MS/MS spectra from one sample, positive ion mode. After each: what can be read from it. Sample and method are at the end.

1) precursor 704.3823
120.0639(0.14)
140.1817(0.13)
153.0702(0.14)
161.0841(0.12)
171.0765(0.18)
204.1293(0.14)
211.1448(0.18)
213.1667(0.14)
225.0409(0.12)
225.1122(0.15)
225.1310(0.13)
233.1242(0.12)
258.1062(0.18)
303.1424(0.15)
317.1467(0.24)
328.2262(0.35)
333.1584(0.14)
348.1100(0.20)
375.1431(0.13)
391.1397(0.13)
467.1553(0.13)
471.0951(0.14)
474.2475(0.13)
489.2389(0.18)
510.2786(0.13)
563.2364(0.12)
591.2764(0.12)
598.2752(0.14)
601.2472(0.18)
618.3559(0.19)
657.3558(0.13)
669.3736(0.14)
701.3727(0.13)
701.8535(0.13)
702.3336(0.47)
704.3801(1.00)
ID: Low-mass fragments fit 171.0765 C7H11N2O3+, 153.0702 C12H9+. Formula: undetermined. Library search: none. RT = 160 s

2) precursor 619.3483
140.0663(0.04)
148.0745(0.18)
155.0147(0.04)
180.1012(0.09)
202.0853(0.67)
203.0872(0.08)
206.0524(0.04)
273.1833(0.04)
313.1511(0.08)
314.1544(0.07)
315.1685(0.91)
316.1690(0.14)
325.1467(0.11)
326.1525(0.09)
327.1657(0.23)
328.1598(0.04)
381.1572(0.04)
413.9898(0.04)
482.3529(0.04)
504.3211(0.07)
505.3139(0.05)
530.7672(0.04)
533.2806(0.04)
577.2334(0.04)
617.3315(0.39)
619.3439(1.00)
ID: [M+Na]+ of C33H48N4O6; best candidate, uncertain: Stercobilinogen, CCC1C(=O)NC(Cc2[nH]c(Cc3[nH]c(CC4NC(=O)C(C)C4CC)c(C)c3CCC(=O)O)c(CCC(=O)O)c2C)C1C. RT = 361 s.
Fragment ions: m/z 619.3439 C33H48N4NaO6+ precursor | m/z 505.3139 C28H42N4NaO3+ | m/z 327.1657 C14H23N4O5+ | m/z 325.1467 C23H19NO+• | m/z 315.1685 C16H24N2NaO3+ | m/z 314.1544 C22H20NO+ | m/z 313.1511 C13H21N4O5+ | m/z 273.1833 C16H26NaO2+ | m/z 180.1012 C10H14NO2+ | m/z 148.0745 C7H8N4+•
Candidates for C33H48N4O6 [M+Na]+, with the chance of each: Stercobilinogen, CCC1C(=O)NC(Cc2[nH]c(Cc3[nH]c(CC4NC(=O)C(C)C4CC)c(C)c3CCC(=O)O)c(CCC(=O)O)c2C)C1C: 0.65 | none of these: 0.35

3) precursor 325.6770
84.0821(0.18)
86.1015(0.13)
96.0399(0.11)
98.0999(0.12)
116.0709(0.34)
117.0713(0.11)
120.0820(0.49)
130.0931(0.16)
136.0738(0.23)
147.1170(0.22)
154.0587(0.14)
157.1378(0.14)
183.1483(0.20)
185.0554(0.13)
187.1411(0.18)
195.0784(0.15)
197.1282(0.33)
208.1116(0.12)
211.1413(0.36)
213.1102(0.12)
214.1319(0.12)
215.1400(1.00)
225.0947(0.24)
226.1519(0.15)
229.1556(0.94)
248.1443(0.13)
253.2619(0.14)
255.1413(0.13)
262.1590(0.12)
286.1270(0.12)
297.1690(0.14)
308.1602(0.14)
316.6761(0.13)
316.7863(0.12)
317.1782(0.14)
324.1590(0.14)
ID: Low-mass fragments fit 116.0709 C5H10NO2+. Formula: undetermined. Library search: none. RT = 147 s

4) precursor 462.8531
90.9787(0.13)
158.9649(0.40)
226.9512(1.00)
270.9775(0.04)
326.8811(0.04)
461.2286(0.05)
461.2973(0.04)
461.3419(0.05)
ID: Reads as inorganic or metal-containing ion. RT = 860 s

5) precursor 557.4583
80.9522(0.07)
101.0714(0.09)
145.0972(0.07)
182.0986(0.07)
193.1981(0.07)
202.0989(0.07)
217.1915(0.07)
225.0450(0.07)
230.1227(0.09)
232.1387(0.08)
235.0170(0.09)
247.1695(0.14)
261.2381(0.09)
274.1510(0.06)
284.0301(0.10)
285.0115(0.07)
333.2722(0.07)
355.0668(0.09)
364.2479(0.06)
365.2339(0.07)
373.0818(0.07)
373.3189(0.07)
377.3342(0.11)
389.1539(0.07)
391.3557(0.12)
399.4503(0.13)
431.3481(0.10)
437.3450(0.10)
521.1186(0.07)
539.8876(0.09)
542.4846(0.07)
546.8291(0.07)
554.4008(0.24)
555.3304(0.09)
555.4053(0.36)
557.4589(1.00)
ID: Low-mass fragments fit 145.0972 C6H13N2O2+, 101.0714 C4H9N2O+. Formula: undetermined. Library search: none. RT = 655 s

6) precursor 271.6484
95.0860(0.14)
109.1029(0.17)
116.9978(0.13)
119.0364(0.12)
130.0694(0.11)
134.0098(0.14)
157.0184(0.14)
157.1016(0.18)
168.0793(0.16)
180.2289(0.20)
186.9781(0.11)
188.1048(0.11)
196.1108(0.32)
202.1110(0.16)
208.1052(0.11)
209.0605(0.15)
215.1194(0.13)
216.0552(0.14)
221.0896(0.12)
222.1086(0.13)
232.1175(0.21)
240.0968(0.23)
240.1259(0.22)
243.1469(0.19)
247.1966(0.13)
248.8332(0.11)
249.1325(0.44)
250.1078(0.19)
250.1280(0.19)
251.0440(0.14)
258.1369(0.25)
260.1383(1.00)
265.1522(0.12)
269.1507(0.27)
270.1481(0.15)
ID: Formula: undetermined. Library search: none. RT = 278 s

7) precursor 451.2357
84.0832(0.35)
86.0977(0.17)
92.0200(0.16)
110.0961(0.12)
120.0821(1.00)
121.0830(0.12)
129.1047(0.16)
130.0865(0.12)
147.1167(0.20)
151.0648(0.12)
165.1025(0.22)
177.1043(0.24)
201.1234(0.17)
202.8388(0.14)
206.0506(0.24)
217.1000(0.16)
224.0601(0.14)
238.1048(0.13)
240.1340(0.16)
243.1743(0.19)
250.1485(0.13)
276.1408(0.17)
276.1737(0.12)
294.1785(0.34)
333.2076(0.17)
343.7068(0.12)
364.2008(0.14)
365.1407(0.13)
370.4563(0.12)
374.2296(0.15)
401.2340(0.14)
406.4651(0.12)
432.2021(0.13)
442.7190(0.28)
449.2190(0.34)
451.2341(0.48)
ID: Low-mass fragments fit 165.1025 C9H13N2O+, 147.1167 C11H15+, 130.0865 C6H12NO2+, 110.0961 C7H12N+. Formula: undetermined. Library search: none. RT = 197 s

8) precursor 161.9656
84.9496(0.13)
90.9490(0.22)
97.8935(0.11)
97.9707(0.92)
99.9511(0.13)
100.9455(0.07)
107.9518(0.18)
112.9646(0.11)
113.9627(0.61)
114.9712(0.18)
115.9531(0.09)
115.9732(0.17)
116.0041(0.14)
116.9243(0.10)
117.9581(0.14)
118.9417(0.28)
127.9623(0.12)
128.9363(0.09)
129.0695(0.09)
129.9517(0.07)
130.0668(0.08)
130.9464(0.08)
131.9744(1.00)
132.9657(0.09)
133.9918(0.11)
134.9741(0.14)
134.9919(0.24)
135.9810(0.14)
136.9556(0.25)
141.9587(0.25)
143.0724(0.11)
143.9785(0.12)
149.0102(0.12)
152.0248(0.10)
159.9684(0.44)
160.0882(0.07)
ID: Reads as inorganic or metal-containing ion. RT = 899 s

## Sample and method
Organism: Mus musculus
Instrument: maXis
Extract: ethanol-water (9:1)
Treatment: high-fat diet
Material: feces
Health: Colon, NASH, obese
Time: 11 months
Antibiotics: none
Method: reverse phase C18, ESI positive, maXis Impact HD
Strain: C57Bl/6
Dataset: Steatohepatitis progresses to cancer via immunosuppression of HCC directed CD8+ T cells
